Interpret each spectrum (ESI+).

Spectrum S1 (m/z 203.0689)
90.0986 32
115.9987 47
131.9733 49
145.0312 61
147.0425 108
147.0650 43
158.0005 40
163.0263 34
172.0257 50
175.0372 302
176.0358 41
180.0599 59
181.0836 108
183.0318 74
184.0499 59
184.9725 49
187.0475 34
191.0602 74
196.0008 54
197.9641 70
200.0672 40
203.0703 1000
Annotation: Ion formula C12H11O3+; adduct and structure open. A better scan would help confirm this. RT = 5.9 min

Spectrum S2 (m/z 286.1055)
161.0418 55
180.0802 65 = C13H10N+
181.0894 417
182.0602 71 = C12H8NO+
187.0365 73 = C11H7O3+ (C5H9NO lost)
196.1113 600 = C14H14N+ (C2H2O4 lost)
197.1174 115
224.1085 57
238.1544 64
239.1532 70
242.0816 101
245.0652 52
256.0603 570 = C14H10NO4+ (C2H6 lost)
257.0608 95
263.0092 47
266.0645 49
266.1524 219
267.1589 122
271.0822 223
273.0723 70
275.0704 71
286.1062 1000 = C16H16NO4+ precursor
Annotation: Likely formula C16H15NO4 ([M+H]+, ion C16H16NO4+). A better scan would help confirm this. RT = 5.8 min

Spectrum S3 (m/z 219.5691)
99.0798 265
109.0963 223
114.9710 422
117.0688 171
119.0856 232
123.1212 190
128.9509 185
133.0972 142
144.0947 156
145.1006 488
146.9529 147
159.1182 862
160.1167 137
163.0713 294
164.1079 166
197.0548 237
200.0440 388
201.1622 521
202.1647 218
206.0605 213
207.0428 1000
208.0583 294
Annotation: Unassigned. RT = 5.8 min

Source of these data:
Organism: Citrus sinensis
Mass spectrometer: maXis 4G
Study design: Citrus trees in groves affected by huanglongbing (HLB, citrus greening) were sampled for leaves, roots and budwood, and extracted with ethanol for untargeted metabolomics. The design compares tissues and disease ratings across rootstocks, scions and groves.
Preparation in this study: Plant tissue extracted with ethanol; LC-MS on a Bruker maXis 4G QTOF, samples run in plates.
Run details: material: Budwood; genotype: rootstock: Sour Orange; health: Sick; strain: Parson Brown; hlb disease rating: 3
Dataset: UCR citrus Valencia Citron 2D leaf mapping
